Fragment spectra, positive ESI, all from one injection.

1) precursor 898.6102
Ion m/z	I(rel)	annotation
57.070	123	C4H9+
71.086	317	C5H11+
85.101	177	C6H13+
87.044	366	C4H7O2+
89.060	999	C4H9O2+
121.065	114	C8H9O+
131.070	113	C6H11O3+
133.086	567	C6H13O3+
147.081	98	C10H11O+
149.096	61	C10H13O+
175.097	67	C8H15O4+
177.112	155	C8H17O4+
247.206	168	C17H27O+
291.232	200	C19H31O2+
ID: Tentatively CCCCCCCCCc1ccc(OCCOCCOCCOCCOCCOCCOCCOCCOCCOCCOCCOCCOCCOCCOCCO)cc1 or a related isomer (C45H84O16, [M+NH4]+). Estimated probability 0.52. Retention 6.7 min.
Candidates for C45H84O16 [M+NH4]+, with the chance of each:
0.39 CCCCCCCCCc1ccc(OCCOCCOCCOCCOCCOCCOCCOCCOCCOCCOCCOCCOCCOCCOCCO)cc1
0.04 CCC(C)CCC(CC)c1ccc(OCCOCCOCCOCCOCCOCCOCCOCCOCCOCCOCCOCCOCCOCCOCCO)cc1
0.57 other

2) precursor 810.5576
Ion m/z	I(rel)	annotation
57.070	145	C4H9+
71.086	315	C5H11+
85.101	181	C6H13+
87.044	322	C4H7O2+
89.060	999	C4H9O2+
121.065	136	C8H9O+
131.070	89	C6H11O3+
133.086	592	C6H13O3+
147.080	87	C10H11O+
149.096	65	C10H13O+
165.091	53	C10H13O2+
177.112	146	C8H17O4+
247.205	151	C17H27O+
291.231	187	C19H31O2+
ID: Tentatively CCCCCCCCCc1ccc(OCCOCCOCCOCCOCCOCCOCCOCCOCCOCCOCCOCCOCCO)cc1 or a related isomer (C41H76O14, [M+NH4]+). Estimated probability 0.52. Retention 6.7 min.
Candidates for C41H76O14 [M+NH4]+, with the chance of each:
0.23 CCCCCCCCCc1ccc(OCCOCCOCCOCCOCCOCCOCCOCCOCCOCCOCCOCCOCCO)cc1
0.05 CCCCCCC(C)(C)c1ccc(OCCOCCOCCOCCOCCOCCOCCOCCOCCOCCOCCOCCOCCO)cc1
0.05 CCC(C)CCC(CC)c1ccc(OCCOCCOCCOCCOCCOCCOCCOCCOCCOCCOCCOCCOCCO)cc1
0.03 CCCCCC(C)(CC)c1ccc(OCCOCCOCCOCCOCCOCCOCCOCCOCCOCCOCCOCCOCCO)cc1
0.64 other

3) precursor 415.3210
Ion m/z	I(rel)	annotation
71.086	300	C5H11+
81.070	357	C6H9+
83.086	233	C6H11+
89.060	255
95.086	318	C7H11+
97.101	466	C7H13+
105.034	373	C7H5O+
107.086	285	C8H11+
109.101	305	C8H13+
121.065	240	C8H9O+
125.096	461	C8H13O+
163.075	261	C10H11O2+
189.112	290
415.321	999	C27H43O3+ (precursor)
ID: C27H43O3+; most likely C27H42O3 as [M+H]+. No structure assigned. Estimated probability 0.84. Retention 6.7 min.

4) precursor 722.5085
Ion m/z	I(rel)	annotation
57.070	145	C4H9+
71.086	300	C5H11+
85.101	200	C6H13+
87.044	279	C4H7O2+
89.060	999	C4H9O2+
121.065	147	C8H9O+
131.070	88	C6H11O3+
133.086	617	C6H13O3+
147.080	110	C10H11O+
165.091	78	C10H13O2+
177.112	157	C8H17O4+
184.073	271	C9H12O4+•
247.205	177	C17H27O+
291.231	208	C19H31O2+
ID: Tentatively CCCCCCCCCc1ccc(OCCOCCOCCOCCOCCOCCOCCOCCOCCOCCOCCO)cc1 or a related isomer (C37H68O12, [M+NH4]+). Class: Phenol ethers. Estimated probability 0.52. Retention 6.7 min.
Candidates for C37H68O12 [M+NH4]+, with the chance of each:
0.37 CCCCCCCCCc1ccc(OCCOCCOCCOCCOCCOCCOCCOCCOCCOCCOCCO)cc1
0.11 CCCCCCC(C)(C)c1ccc(OCCOCCOCCOCCOCCOCCOCCOCCOCCOCCOCCO)cc1
0.06 CCC(C)CCC(CC)c1ccc(OCCOCCOCCOCCOCCOCCOCCOCCOCCOCCOCCO)cc1
0.46 other

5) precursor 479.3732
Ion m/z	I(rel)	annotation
57.070	333	C4H9+
69.070	296	C5H9+
71.086	268	C5H11+
83.086	275	C6H11+
85.101	211	C6H13+
89.060	999
95.086	222	C7H11+
97.101	288	C7H13+
111.117	263	C8H15+
133.086	497
241.217	286	C15H29O2+
283.175	230
425.342	387	C29H45O2+ loss of 3 H2O
443.352	984	C29H47O3+ loss of 2 H2O
ID: Ion formula probably C29H51O5+. Estimated probability 0.84. Retention 6.8 min.

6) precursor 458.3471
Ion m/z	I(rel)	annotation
57.070	269	C4H9+
71.086	478	C5H11+
85.101	310	C6H13+
89.060	999
93.070	119	C7H9+
121.065	767	C8H9O+
133.086	698
147.081	132	C10H11O+
165.091	599	C10H13O2+
209.117	217	C12H17O3+
247.206	160	C17H27O+
291.231	159
315.180	792	C16H27O6+
441.322	178	C25H45O6+ loss of NH3
ID: Tentatively CCCCCCCCCc1ccc(OCCOCCOCCOCCOCCO)cc1 or a related isomer (C25H44O6, [M+NH4]+). Class: Benzene and substituted derivatives. Estimated probability 0.51. Retention 6.8 min.
Candidates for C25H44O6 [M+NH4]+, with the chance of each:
0.28 CCCCCCC(C)(C)c1ccc(OCCOCCOCCOCCOCCO)cc1
0.14 CCCCCCCCCc1ccc(OCCOCCOCCOCCOCCO)cc1
0.58 other

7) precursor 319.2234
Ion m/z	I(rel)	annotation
57.070	140	C4H9+
67.055	33	C5H7+
69.070	40	C5H9+
71.086	42	C5H11+
79.055	22	C6H7+
81.070	40	C6H9+
85.102	35	C6H13+
89.060	147
95.086	48	C7H11+
97.101	33	C7H13+
109.101	31	C8H13+
121.101	36	C9H13+
255.128	31
319.225	999	C18H32NaO3+ (precursor)
ID: Ion formula probably C18H32NaO3+. Estimated probability 0.74. Retention 6.8 min.

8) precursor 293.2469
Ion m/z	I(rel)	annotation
55.055	130	C4H7+
67.055	678	C5H7+
69.070	153	C5H9+
79.054	104	C6H7+
81.070	999	C6H9+
83.086	133	C6H11+
93.070	144	C7H9+
95.086	884	C7H11+
97.101	82	C7H13+
107.086	81	C8H11+
109.101	368	C8H13+
121.101	160	C9H13+
123.117	106	C9H15+
135.117	116	C10H15+
ID: A weak lead: FA 18:3 methyl ester, C19H32O2, [M+H]+. Estimated probability 0.82. Retention 6.9 min.

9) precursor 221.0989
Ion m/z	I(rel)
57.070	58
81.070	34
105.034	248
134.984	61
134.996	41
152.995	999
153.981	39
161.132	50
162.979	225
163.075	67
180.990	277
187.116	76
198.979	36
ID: Small ions: 161.132 C12H17+, 57.070 C4H9+. Retention 7.1 min.

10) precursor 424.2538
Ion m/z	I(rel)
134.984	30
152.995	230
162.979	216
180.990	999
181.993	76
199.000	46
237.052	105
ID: C20H40O7P+; most likely C20H39O7P as [M+H]+. No structure assigned. What was isolated is the M+1 isotope of that ion. Estimated probability 0.79. Retention 7.1 min.

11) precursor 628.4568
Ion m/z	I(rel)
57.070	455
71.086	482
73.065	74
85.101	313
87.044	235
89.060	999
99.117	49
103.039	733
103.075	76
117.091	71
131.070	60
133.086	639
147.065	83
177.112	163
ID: Small ions: 131.070 C6H11O3+, 103.039 C4H7O3+, 89.060 C4H9O2+, 87.044 C4H7O2+, 85.101 C6H13+, 73.065 C4H9O+, 71.086 C5H11+, 57.070 C4H9+. Retention 7.1 min.

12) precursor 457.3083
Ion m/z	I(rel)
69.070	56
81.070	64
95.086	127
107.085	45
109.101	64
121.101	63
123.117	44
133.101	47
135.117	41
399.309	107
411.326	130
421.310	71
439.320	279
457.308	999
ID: Small ions: 135.117 C10H15+, 133.101 C10H13+, 123.117 C9H15+, 121.101 C9H13+, 109.101 C8H13+, 107.085 C8H11+, 95.086 C7H11+, 81.070 C6H9+, 69.070 C5H9+. Retention 7.2 min.

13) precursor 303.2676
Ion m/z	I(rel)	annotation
57.070	316	C4H9+
69.070	272	C5H9+
81.034	478	C5H5O+
81.070	312	C6H9+
83.086	199	C6H11+
89.023	999
93.070	205	C7H9+
95.086	313	C7H11+
119.086	203	C9H11+
121.101	260	C9H13+
133.101	210	C10H13+
145.086	223
285.257	219	C21H33+ loss of H2O
303.268	467	C21H35O+ (precursor)
ID: Composition C21H35O+; not identified further. Estimated probability 1.00. Retention 7.2 min.

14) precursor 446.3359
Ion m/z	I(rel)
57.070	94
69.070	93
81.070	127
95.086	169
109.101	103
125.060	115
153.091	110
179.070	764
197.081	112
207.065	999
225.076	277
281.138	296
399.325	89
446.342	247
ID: Small ions: 109.101 C8H13+, 95.086 C7H11+, 81.070 C6H9+, 69.070 C5H9+, 57.070 C4H9+. Retention 7.2 min.

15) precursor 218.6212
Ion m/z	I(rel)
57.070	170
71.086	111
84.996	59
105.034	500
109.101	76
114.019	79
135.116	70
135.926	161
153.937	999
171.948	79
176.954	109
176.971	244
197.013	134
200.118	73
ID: Not annotated. Retention 7.2 min.

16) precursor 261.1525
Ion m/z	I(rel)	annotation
57.070	999	C4H9+
71.086	620	C5H11+
85.101	309	C6H13+
135.117	37
155.976	39
162.990	52
170.051	98
178.986	45
181.001	124
182.997	43
207.017	140
209.013	41
251.043	219
261.154	179	C13H25O3S+ (precursor)
ID: Ion formula probably C13H25O3S+. Estimated probability 0.64. Retention 7.2 min.

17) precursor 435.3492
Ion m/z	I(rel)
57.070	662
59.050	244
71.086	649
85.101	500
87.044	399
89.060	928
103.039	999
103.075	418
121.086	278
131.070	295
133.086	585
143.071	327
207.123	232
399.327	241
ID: Small ions: 143.071 C7H11O3+, 121.086 C5H13O3+, 103.039 C4H7O3+, 89.060 C4H9O2+, 87.044 C4H7O2+, 85.101 C6H13+, 71.086 C5H11+, 59.050 C3H7O+, 57.070 C4H9+. Retention 7.2 min.

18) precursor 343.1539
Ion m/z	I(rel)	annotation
86.060	257
104.071	71
105.034	843	C7H5O+
106.037	32
163.076	999	C10H11O2+
164.079	57
ID: Likely Di(propylene glycol) dibenzoate, CC(COCC(C)OC(=O)c1ccccc1)OC(=O)c1ccccc1 or a close isomer (C20H22O5, [M+H]+). Class: Benzene and substituted derivatives. Estimated probability 0.82. Retention 7.3 min.
Candidates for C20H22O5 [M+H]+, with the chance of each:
0.30 Di(propylene glycol) dibenzoate, CC(COCC(C)OC(=O)c1ccccc1)OC(=O)c1ccccc1
0.11 2-(2-benzoyloxypropoxy)propyl benzoate, CC(COC(=O)c1ccccc1)OCC(C)OC(=O)c1ccccc1
0.10 3-(3-benzoyloxypropoxy)propyl benzoate, O=C(OCCCOCCCOC(=O)c1ccccc1)c1ccccc1
0.09 2-(1-benzoyloxypropan-2-yloxy)propyl benzoate, CC(COC(=O)c1ccccc1)OC(C)COC(=O)c1ccccc1
0.40 other

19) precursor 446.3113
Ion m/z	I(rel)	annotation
81.070	35
95.086	39
101.023	34
125.060	86	C7H9O2+
151.076	44	C9H11O2+
165.091	32
179.070	648	C10H11O3+
180.074	32
197.081	92	C10H13O4+
207.065	999	C11H11O4+
208.069	53
225.076	269	C11H13O5+
281.138	344
355.212	52
ID: C23H44NO7+; most likely C23H40O7 as [M+NH4]+. No structure assigned. Estimated probability 0.77. Retention 7.3 min.

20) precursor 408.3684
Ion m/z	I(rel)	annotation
57.070	639	C4H9+
59.050	219	C3H7O+
71.086	659	C5H11+
77.060	150	C3H9O2+
85.101	466	C6H13+
87.044	538	C4H7O2+
89.060	999
103.039	553	C4H7O3+
133.086	464
163.097	867	C7H15O4+
191.092	274
195.123	559	C8H19O5+
209.102	385
391.342	225	C22H47O5+ loss of NH3
ID: Tentatively 2-[2-[2-(2-tetradecoxyethoxy)ethoxy]ethoxy]ethanol, CCCCCCCCCCCCCCOCCOCCOCCOCCO or a related isomer (C22H46O5, [M+NH4]+). Class: Organooxygen compounds. Estimated probability 0.52. Retention 7.3 min.
Candidates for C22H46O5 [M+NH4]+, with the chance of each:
0.20 2-[2-[2-(2-tetradecoxyethoxy)ethoxy]ethoxy]ethanol, CCCCCCCCCCCCCCOCCOCCOCCOCCO
0.80 other

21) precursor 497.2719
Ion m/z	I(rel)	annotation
57.070	360	C4H9+
59.050	120	C3H7O+
71.086	410	C5H11+
85.101	280	C6H13+
87.044	241	C4H7O2+
89.060	999	C4H9O2+
103.039	731	C4H7O3+
103.075	143	C5H11O2+
131.070	103	C6H11O3+
133.086	452	C6H13O3+
177.112	168	C8H17O4+
283.174	107	C12H27O7+
297.154	114	C12H25O8+
497.272	980	C24H42NaO9+ (precursor)
ID: C24H42NaO9+; most likely C24H42O9 as [M+Na]+. No structure assigned. Class: Carboxylic acids and derivatives. Another ion of the same compound would help confirm this. Estimated probability 0.89. Retention 7.3 min.

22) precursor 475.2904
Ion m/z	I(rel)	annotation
57.070	153	C4H9+
81.070	212	C6H9+
95.085	227	C7H11+
109.101	155	C8H13+
123.008	153
135.117	336	C10H15+
141.018	624	C6H5O4+
143.070	214	C7H11O3+
159.029	429	C6H7O5+
169.013	446	C7H5O5+
187.024	999	C7H7O6+
215.019	369	C8H7O7+
271.081	174
275.273	345	C20H35+
ID: C24H43O9+; most likely C24H42O9 as [M+H]+. No structure assigned. Class: Carboxylic acids and derivatives. Estimated probability 0.90. Retention 7.3 min.

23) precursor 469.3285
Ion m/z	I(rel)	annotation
71.086	86	C5H11+
81.070	95	C6H9+
83.086	78	C6H11+
89.060	132
95.085	129	C7H11+
107.086	71	C8H11+
109.101	122	C8H13+
123.117	85	C9H15+
135.117	74	C10H15+
137.133	83	C10H17+
415.319	108	C27H43O3+ loss of C3H2O
416.325	84
423.325	134	C29H43O2+ loss of CH2O2
469.331	999	C30H45O4+ (precursor)
ID: Ion formula probably C30H45O4+. This scan alone may not settle the call. Estimated probability 0.84. Retention 7.3 min.

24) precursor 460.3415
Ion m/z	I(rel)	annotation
69.070	231	C5H9+
81.070	203	C6H9+
95.086	280	C7H11+
109.101	261	C8H13+
135.117	163	C10H15+
139.075	198	C8H11O2+
191.021	303
205.037	303
217.038	219
219.053	285
393.262	286
419.230	770
425.304	392	C28H41O3+ loss of H2O + NH3
443.314	999	C28H43O4+ loss of NH3
ID: Ion formula probably C28H46NO4+. Estimated probability 0.83. Retention 7.4 min.

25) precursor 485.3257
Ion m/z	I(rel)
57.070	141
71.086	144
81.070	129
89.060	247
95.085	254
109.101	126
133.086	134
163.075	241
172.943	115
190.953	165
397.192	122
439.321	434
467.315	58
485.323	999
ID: Mass differences fit H2O to 467.315, CH2O2 to 439.321. Small ions: 109.101 C8H13+, 95.085 C7H11+, 89.060 C4H9O2+, 81.070 C6H9+, 71.086 C5H11+, 57.070 C4H9+. Retention 7.4 min.

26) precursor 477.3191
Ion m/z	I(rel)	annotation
57.070	31
71.086	66	C5H11+
81.070	70	C6H9+
89.060	38
93.070	35
95.086	102	C7H11+
107.086	33
109.101	79	C8H13+
121.101	38
197.079	999	C8H14NaO4+
477.312	176
ID: Ion formula probably C26H46NaO6+. Estimated probability 0.68. Retention 7.4 min.

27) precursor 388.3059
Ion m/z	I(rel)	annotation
55.055	113	C4H7+
67.055	421	C5H7+
69.070	197	C5H9+
81.070	889	C6H9+
83.086	207	C6H11+
95.086	999	C7H11+
97.101	153	C7H13+
107.086	98	C8H11+
109.101	423	C8H13+
121.101	273	C9H13+
123.117	167	C9H15+
135.117	230	C10H15+
137.133	101	C10H17+
233.226	99
ID: Tentatively 1,4r-diacetoxy-2r-hydroxy-n-heptadeca-16-ene, C=CCCCCCCCCCCCC(CC(O)COC(C)=O)OC(C)=O or a related isomer (C21H38O5, [M+NH4]+). Class: Fatty Acyls. Estimated probability 0.51. Retention 7.4 min.
Candidates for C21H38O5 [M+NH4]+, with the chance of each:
0.23 1,4r-diacetoxy-2r-hydroxy-n-heptadeca-16-ene, C=CCCCCCCCCCCCC(CC(O)COC(C)=O)OC(C)=O
0.10 1,2r-diacetoxy-4r-hydroxy-n-heptadeca-16-ene, C=CCCCCCCCCCCCC(O)CC(COC(C)=O)OC(C)=O
0.06 [(2R,4R)-2-acetyloxy-1-hydroxyheptadec-16-en-4-yl] acetate, C=CCCCCCCCCCCCC(CC(CO)OC(C)=O)OC(C)=O
0.61 other

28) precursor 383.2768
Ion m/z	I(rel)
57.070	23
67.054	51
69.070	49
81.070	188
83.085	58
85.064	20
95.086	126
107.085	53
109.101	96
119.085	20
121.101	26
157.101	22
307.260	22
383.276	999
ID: Small ions: 157.101 C12H13+, 121.101 C9H13+, 119.085 C9H11+, 109.101 C8H13+, 107.085 C8H11+, 95.086 C7H11+, 83.085 C6H11+, 81.070 C6H9+, 69.070 C5H9+, 67.054 C5H7+, 57.070 C4H9+. Candidate ion formulas, none certain: C22H39O5+, score 0.27. Retention 7.4 min.

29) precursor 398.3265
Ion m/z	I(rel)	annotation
60.045	310	C2H6NO+
67.055	283	C5H7+
69.070	191	C5H9+
81.070	517	C6H9+
95.085	534	C7H11+
98.060	613	C5H8NO+
99.044	919	C5H7O2+
109.101	245	C8H13+
264.268	350	C18H34N+
265.252	206	C18H33O+
282.279	190	C18H36NO+
362.306	250	C23H40NO2+ loss of 2 H2O
380.316	756	C23H42NO3+ loss of H2O
398.327	999	C23H44NO4+ (precursor)
ID: Ion formula probably C23H44NO4+. Estimated probability 0.89. Retention 7.4 min.

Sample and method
Organism: Homo sapiens
Mass spectrometer: Q Exactive
Method: C18 RP-UHPLC Q Exactive positive
Dose: 1 mg feces
Material: feces
Dataset: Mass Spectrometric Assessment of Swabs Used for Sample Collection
